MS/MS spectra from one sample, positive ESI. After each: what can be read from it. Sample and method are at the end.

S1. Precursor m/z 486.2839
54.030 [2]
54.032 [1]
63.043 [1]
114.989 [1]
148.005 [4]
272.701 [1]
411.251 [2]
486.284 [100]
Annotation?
Composition C26H41NNaO6+; not identified further. This scan alone may not settle the call. Eluted at 348 s. CE 30.

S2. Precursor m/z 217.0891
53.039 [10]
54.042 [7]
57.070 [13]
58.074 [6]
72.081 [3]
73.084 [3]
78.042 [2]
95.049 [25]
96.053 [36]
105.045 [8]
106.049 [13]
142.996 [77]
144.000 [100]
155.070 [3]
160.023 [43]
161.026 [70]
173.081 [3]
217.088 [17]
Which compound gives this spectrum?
Reads as magnesium adduct ion (MgC4H16N3O4Na+). Eluted at 353 s. CE 30.

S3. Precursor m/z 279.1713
86.097 [4]
120.081 [100] "C8H10N+"
132.103 [3]
149.024 [3]
233.166 [2]
279.171 [8] "C15H23N2O3+ precursor"
What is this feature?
[M+H]+ of C15H22N2O3; a weak lead is H-Phe-Leu-OH, CC(C)CC(NC(=O)C(N)Cc1ccccc1)C(=O)O or something close to it. Class: Carboxylic acids and derivatives. Eluted at 349 s. CE 30.

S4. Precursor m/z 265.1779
53.071 [5]
59.061 [100] "C2H7N2+"
124.087 [24] "C6H10N3+"
133.076 [7] "C8H9N2+"
148.087 [20] "C8H10N3+"
154.126 [6]
165.114 [46] "C8H13N4+"
166.098 [13] "C8H12N3O+ loss of C4H9N3"
206.141 [91] "C10H16N5+ loss of C2H5NO"
207.125 [78] "C10H15N4O+ loss of C2H6N2"
What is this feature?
Ion formula probably C12H21N6O+. This ion alone may not settle the call. Eluted at 355 s. CE 30.

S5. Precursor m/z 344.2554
51.975 [2]
68.981 [2]
72.081 [40] "C4H10N+"
86.097 [100] "C5H12N+"
103.947 [2]
132.102 [2]
185.165 [86] "C10H21N2O+"
197.173 [5]
197.194 [5]
199.181 [10] "C11H23N2O+"
213.160 [46] "C11H21N2O2+"
227.175 [3]
231.172 [11] "C11H23N2O3+"
Best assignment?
[M+H]+ of C17H33N3O4; a weak lead is Val-Leu-Ile, CCC(C)C(NC(=O)C(CC(C)C)NC(=O)C(N)C(C)C)C(=O)O or something close to it. Class: Polypeptides. Eluted at 360 s. CE 30.

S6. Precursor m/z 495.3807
76.039 [4]
201.165 [3]
252.160 [4]
321.259 [6]
339.267 [21]
414.301 [100] "C26H40NO3+ loss of C2H11NO2"
432.315 [22]
495.374 [5]
Which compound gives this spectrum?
Ion C28H51N2O5+, likely [M+NH4]+ of C28H47NO5; structure open. Class: Steroids and steroid derivatives. Eluted at 348 s. CE 30.
Candidates for C28H47NO5 [M+NH4]+, with the chance of each: CCOC(=O)CNC(=O)CCC(C)C1CCC2C3CCC4CC(O)CCC4(C)C3CC(O)C12C: 0.06; CCOC(=O)CNC(=O)CCC(C)C1CCC2C3C(O)CC4CC(O)CCC4(C)C3CCC12C: 0.06; CCOC1CCC2(C)C(C1)CC(O)C1C2CCC2(C)C(C(C)CCC(=O)NCC(=O)O)CCC12 (in silico): 0.03; something else: 0.85

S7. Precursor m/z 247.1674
124.087 [100] "C6H10N3+"
148.088 [4]
165.115 [3]
189.113 [1]
247.168 [4] "C12H19N6+ precursor"
Annotation?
Ion formula probably C12H19N6+. Eluted at 357 s. CE 30.

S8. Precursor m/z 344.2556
72.081 [18] "C4H10N+"
86.097 [100] "C5H12N+"
89.060 [2]
185.166 [23] "C10H21N2O+"
199.181 [33] "C11H23N2O+"
213.161 [14] "C11H21N2O2+"
215.861 [2]
227.176 [20] "C12H23N2O2+"
231.171 [8] "C11H23N2O3+"
245.188 [8] "C12H25N2O3+ loss of C5H9NO"
Identity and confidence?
[M+H]+ of C17H33N3O4; a weak lead is Val-Leu-Ile, CCC(C)C(NC(=O)C(CC(C)C)NC(=O)C(N)C(C)C)C(=O)O or something close to it. Class: Polypeptides. Eluted at 353 s. CE 30.

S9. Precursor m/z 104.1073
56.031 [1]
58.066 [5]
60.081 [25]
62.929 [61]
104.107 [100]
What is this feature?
Composition C5H14NO+; not identified further. May be an in-source fragment. Eluted at 353 s. CE 30.

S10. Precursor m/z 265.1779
59.061 [100] "C2H7N2+"
124.087 [26] "C6H10N3+"
148.087 [18] "C8H10N3+"
165.114 [38] "C8H13N4+"
166.099 [8]
206.141 [83] "C10H16N5+ loss of C2H5NO"
207.125 [89] "C10H15N4O+ loss of C2H6N2"
262.262 [4]
265.179 [6] "C12H21N6O+ precursor"
What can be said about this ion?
Ion formula probably C12H21N6O+. This ion alone may not settle the call. Eluted at 358 s. CE 30.

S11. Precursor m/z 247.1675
124.087 [100] "C6H10N3+"
148.088 [5] "C8H10N3+ loss of C4H9N3"
165.114 [1]
189.114 [1]
206.141 [3]
247.168 [3] "C12H19N6+ precursor"
Which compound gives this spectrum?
Composition C12H19N6+; not identified further. This scan alone may not settle the call. Eluted at 350 s. CE 30.

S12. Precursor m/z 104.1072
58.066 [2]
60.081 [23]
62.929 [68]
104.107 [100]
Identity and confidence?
Choline, C[N+](C)(C)CCO; C5H14NO, [M]+. No standard was run. Eluted at 356 s. CE 30.

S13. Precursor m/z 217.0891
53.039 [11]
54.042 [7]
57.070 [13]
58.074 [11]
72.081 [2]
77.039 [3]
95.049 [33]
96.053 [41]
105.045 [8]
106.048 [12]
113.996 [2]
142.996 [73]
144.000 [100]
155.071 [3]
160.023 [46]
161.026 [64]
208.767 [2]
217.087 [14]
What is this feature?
Reads as magnesium adduct ion (MgC4H16N3O4Na+). Eluted at 356 s. CE 30.

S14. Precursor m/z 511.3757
76.039 [10] "C2H6NO2+"
112.014 [6]
161.133 [8] "C12H17+"
197.041 [45]
274.113 [7]
304.167 [8]
319.242 [16]
337.253 [37]
355.265 [8]
412.287 [59] "C26H38NO3+ loss of C2H13NO3"
430.296 [100] "C26H40NO4+ loss of C2H11NO2"
433.922 [7]
448.306 [24] "C26H42NO5+ loss of C2H9NO"
511.369 [22]
Annotation?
Ion C28H51N2O6+, likely [M+NH4]+ of C28H47NO6; structure open. This scan alone may not settle the call. Eluted at 359 s. CE 30.
Candidates for C28H47NO6 [M+NH4]+, with the chance of each: CCOC(=O)CNC(=O)CCC(C)C1CCC2C3C(O)CC4CC(O)CCC4(C)C3CC(O)C12C: 0.29; something else: 0.71

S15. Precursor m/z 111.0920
55.998 [1]
70.065 [19] "C4H8N+ loss of C2H3N"
111.092 [100] "C6H11N2+ precursor"
Best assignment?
Composition C6H11N2+; not identified further. This scan alone may not settle the call. Eluted at 346 s. CE 30.

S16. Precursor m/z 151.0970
74.962 [5]
89.060 [100] "C4H9O2+ loss of C2H6O2"
93.120 [5]
142.025 [6]
What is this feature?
Ion C6H15O4+, likely [M+H]+ of C6H14O4; structure open. Eluted at 353 s. CE 30.
Candidates for C6H14O4 [M+H]+, with the chance of each: Triethylene glycol, OCCOCCOCCO: 0.41; something else: 0.59

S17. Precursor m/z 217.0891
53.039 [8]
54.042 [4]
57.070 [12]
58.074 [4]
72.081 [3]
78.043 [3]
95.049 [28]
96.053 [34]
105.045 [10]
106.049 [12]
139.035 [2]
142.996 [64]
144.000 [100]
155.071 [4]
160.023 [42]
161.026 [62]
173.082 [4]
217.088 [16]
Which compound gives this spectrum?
Reads as magnesium adduct ion (MgC4H16N3O4Na+). Eluted at 349 s. CE 30.

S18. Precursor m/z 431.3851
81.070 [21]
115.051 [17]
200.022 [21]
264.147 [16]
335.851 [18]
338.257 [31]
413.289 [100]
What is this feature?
By mass alone: 115.051 C4H7N2O2+, 81.070 C6H9+. No confident formula. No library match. Eluted at 356 s. CE 30.

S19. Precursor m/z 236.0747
70.035 [5]
104.851 [5]
141.001 [17] "C6H5O2S+ loss of C6H9N"
148.065 [5]
169.919 [5]
197.016 [30]
197.034 [8]
219.048 [100] "C12H11O2S+ loss of NH3"
Best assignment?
Ion formula probably C12H14NO2S+. Eluted at 352 s. CE 30.

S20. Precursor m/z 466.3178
76.040 [60] "C2H6NO2+"
85.065 [6] "C5H9O+"
147.117 [12] "C11H15+"
158.082 [10] "C7H12NO3+"
159.118 [22] "C12H15+"
161.133 [18] "C12H17+"
173.133 [11] "C13H17+"
185.133 [6] "C14H17+"
199.149 [12] "C15H19+"
213.164 [5] "C16H21+"
227.144 [5] "C16H19O+"
319.243 [30] "C24H31+"
337.253 [64] "C24H33O+"
355.265 [37] "C24H35O2+"
400.285 [5] "C25H38NO3+ loss of CH6O3"
412.286 [70] "C26H38NO3+ loss of 3 H2O"
430.296 [100] "C26H40NO4+ loss of 2 H2O"
448.308 [10] "C26H42NO5+ loss of H2O"
What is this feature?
[M+H]+ of C26H43NO6; best candidate, uncertain: glycohyocholic acid, CC(CCC(=O)NCC(=O)O)C1CCC2C3C(O)C(O)C4CC(O)CCC4(C)C3CCC12C. Class: Steroids and steroid derivatives. Eluted at 359 s. CE 30.
Candidates for C26H43NO6 [M+H]+, with the chance of each: glycohyocholic acid, CC(CCC(=O)NCC(=O)O)C1CCC2C3C(O)C(O)C4CC(O)CCC4(C)C3CCC12C: 0.68; something else: 0.32

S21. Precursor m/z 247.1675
124.087 [100] "C6H10N3+"
148.087 [3]
165.114 [3]
189.114 [1]
247.167 [3] "C12H19N6+ precursor"
What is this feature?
Ion formula probably C12H19N6+. Eluted at 354 s. CE 30.

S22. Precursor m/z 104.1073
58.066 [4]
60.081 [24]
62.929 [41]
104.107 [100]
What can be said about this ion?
Composition C5H14NO+; not identified further. May be an in-source fragment. Eluted at 349 s. CE 30.

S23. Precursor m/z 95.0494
53.039 [9] "C4H5+ loss of C2H2O"
68.950 [7]
95.049 [100] "C6H7O+ precursor"
What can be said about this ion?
[M+H]+ of C6H6O; best candidate, uncertain: Phenol, Oc1ccccc1. This scan alone may not settle the call. Eluted at 358 s. CE 30.
Candidates for C6H6O [M+H]+, with the chance of each: Phenol, Oc1ccccc1: 0.64; bicyclo[2.2.0]hex-5-en-2-one, O=C1CC2C=CC12: 0.03; something else: 0.33

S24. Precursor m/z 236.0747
67.024 [6]
111.971 [6]
141.001 [29] "C6H5O2S+ loss of C6H9N"
158.957 [6]
197.026 [27]
206.244 [6]
219.048 [100] "C12H11O2S+ loss of NH3"
Which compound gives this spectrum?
Ion formula probably C12H14NO2S+. Eluted at 355 s. CE 30.

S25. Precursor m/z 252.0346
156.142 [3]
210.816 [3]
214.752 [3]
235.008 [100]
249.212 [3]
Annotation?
Precursor loses NH3 to 235.008. Candidate ion formulas, none certain: C13H12Cl2N+, score 0.58. The first would be C13H11Cl2N as [M+H]+. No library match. Eluted at 358 s. CE 30.

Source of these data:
Organism or sample type: Homo sapiens
Instrument: Thermo Q Exactive Plus Orbitrap
Method: HILIC, positive mode
Time: time point 20
Material: jejunum lumen supernatant
This injection: factor: Time point 20
Dataset: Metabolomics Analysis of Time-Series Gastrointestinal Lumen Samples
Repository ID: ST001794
